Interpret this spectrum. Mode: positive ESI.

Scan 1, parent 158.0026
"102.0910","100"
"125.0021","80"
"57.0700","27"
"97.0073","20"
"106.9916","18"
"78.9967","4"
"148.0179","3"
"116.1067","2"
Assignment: Formula: undetermined. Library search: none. Retention time: 9.0 min.

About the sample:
Method: laboratory 16
Run type: pooled QC
Dataset: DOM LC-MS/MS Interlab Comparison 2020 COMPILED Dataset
